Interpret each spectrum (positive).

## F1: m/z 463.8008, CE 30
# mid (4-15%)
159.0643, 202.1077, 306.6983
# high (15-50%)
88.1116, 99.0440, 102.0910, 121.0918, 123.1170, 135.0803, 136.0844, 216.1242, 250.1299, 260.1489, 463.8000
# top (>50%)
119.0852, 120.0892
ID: Low-mass fragments fit 135.0803 C9H11O+, 123.1170 C9H15+, 119.0852 C9H11+, 102.0910 C5H12NO+, 99.0440 C5H7O2+, 88.1116 C5H14N+. The spectrum may be mixed. It comes off at 75 s.

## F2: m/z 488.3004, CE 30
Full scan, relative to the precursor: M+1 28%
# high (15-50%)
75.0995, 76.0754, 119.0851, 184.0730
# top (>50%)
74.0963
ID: Ranked ion formulas (unconfirmed): C28H42NO6+ (score 0.88, explains 86%). If C28H42NO6+: assigned ions: 119.0851 C9H11+, 76.0754 C3H10NO+, 74.0963 C4H12N+. It comes off at 75 s.

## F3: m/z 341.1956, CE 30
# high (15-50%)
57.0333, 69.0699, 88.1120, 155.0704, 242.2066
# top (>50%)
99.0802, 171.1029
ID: Best ion formula, uncertain: C18H29O6+. This scan alone may not settle the call. The spectrum may be mixed. It comes off at 75 s.
Fragment ions: 155.0704: C8H11O3+ (loss of C10H18O3) | 99.0802: C6H11O+ | 69.0699: C5H9+ | 57.0333: C3H5O+

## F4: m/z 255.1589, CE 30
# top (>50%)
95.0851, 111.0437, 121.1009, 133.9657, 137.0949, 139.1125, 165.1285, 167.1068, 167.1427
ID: Best ion formula, uncertain: C14H23O4+. This scan alone may not settle the call. The spectrum may be mixed. It comes off at 75 s.
Fragment ions: 167.1427: C11H19O+ (loss of C3H4O3) | 167.1068: C10H15O2+ (loss of C4H8O2) | 139.1125: C9H15O+ (loss of C5H8O3) | 137.0949: C9H13O+ (loss of C5H10O3) | 121.1009: C9H13+ (loss of C5H10O4) | 111.0437: C6H7O2+ (loss of C8H16O2) | 95.0851: C7H11+ (loss of C7H12O4)

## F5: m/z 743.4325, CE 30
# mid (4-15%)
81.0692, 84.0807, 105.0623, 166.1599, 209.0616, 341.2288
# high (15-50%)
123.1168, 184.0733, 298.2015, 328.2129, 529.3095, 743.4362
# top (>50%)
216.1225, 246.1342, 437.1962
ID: Low-mass fragments fit 123.1168 C9H15+, 84.0807 C5H10N+. It comes off at 75 s.

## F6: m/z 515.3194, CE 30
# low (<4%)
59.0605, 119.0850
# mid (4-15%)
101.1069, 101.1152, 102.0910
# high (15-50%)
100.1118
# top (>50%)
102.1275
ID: Best ion formula, uncertain: C30H44NO6+. What was isolated is the M+1 isotope of that ion. It comes off at 75 s.

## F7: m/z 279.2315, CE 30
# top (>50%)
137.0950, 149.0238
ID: Best ion formula, uncertain: C18H31O2+. Another ion of the same compound would help confirm this. The spectrum may be mixed. It comes off at 75 s.

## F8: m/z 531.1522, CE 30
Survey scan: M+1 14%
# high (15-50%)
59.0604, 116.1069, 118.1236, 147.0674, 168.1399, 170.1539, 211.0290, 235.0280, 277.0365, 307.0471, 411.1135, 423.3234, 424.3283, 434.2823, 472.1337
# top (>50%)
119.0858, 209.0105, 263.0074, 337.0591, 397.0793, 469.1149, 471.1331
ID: Low-mass fragments fit 170.1539 C10H20NO+, 116.1069 C6H14NO+, 59.0604 C2H7N2+. It comes off at 76 s.

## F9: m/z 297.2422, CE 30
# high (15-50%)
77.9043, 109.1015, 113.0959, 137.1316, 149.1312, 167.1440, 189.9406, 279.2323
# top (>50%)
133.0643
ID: Tentatively the lipid FA 18:2;O (C18H32O3, [M+H]+). The spectrum may be mixed. It comes off at 76 s.
Fragment ions: 149.1312: C11H17+ (loss of C7H16O3) | 137.1316: C10H17+ (loss of C8H16O3) | 133.0643: C9H9O+ (loss of C9H24O2) | 113.0959: C7H13O+ (loss of C11H20O2) | 109.1015: C8H13+ (loss of C10H20O3)

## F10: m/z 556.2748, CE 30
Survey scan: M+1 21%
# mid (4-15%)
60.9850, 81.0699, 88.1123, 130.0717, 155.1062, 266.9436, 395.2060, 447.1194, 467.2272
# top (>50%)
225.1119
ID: C27H42NO11+; most likely C27H38O11 as [M+NH4]+. No structure assigned. Class: Carboxylic acids and derivatives. It comes off at 76 s.
Possible structures for C27H38O11 [M+NH4]+ (probability): C=CC(=O)OCC(CC)(COCCC(=O)OCC(CC)(COC(=O)C=C)COC(=O)C=C)COC(=O)C=C (46%) | C=CC(=O)OCCC(=O)OCC(CC)(COCC(CC)(COC(=O)C=C)COC(=O)C=C)COC(=O)C=C (in silico) (4%) | none of these (50%)
Fragment ions: 467.2272: C24H35O9+ (loss of C3H7NO2) | 395.2060: C21H31O7+ (loss of C6H11NO4) | 225.1119: C12H17O4+ | 155.1062: C9H15O2+ | 81.0699: C6H9+

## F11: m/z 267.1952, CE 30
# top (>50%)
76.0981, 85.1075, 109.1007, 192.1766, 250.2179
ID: Best ion formula, uncertain: C16H27O3+. This scan alone may not settle the call. Some main peaks are unassigned, so the spectrum may be mixed. The spectrum may be mixed. It comes off at 76 s.

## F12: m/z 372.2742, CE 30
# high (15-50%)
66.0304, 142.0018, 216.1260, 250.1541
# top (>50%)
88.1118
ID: Composition C20H38NO5+; not identified further. This scan alone may not settle the call. The spectrum may be mixed. It comes off at 77 s.

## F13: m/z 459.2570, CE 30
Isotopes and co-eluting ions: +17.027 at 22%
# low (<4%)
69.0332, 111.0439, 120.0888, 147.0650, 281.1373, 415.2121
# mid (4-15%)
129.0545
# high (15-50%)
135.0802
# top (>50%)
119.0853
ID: Low-mass fragments fit 135.0802 C9H11O+, 119.0853 C9H11+. It comes off at 77 s.

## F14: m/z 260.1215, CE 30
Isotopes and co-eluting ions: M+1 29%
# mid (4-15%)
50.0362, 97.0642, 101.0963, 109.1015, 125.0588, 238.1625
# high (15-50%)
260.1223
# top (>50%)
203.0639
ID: Unassigned. It comes off at 78 s.

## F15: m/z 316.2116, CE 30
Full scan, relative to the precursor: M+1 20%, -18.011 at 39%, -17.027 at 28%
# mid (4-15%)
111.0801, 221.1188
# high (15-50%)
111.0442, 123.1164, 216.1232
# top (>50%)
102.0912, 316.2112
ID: [M+H]+ of C16H29NO5; best candidate, uncertain: COC(=O)CCC(=O)OCCN1C(C)(C)CC(O)CC1(C)C. It comes off at 78 s.
Possible structures for C16H29NO5 [M+H]+ (probability): COC(=O)CCC(=O)OCCN1C(C)(C)CC(O)CC1(C)C (63%) | none of these (37%)
Fragment ions: 316.2112: C16H30NO5+ (precursor) | 216.1232: C10H18NO4+ (loss of C6H12O) | 123.1164: C9H15+ (loss of C7H15NO5) | 111.0801: C7H11O+ | 111.0442: C6H7O2+ | 102.0912: C5H12NO+

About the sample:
Sample origin: Caenorhabditis elegans
Acquired on: Thermo Orbitrap ID-X Tribrid
Material: whole worms (day 1 adults)
Time: day 1 adult
Medium: NGM plates with OP50, 51 mM NaCl
Genotype: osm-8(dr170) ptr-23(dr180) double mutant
Method: positive mode lipidomics, C18
Run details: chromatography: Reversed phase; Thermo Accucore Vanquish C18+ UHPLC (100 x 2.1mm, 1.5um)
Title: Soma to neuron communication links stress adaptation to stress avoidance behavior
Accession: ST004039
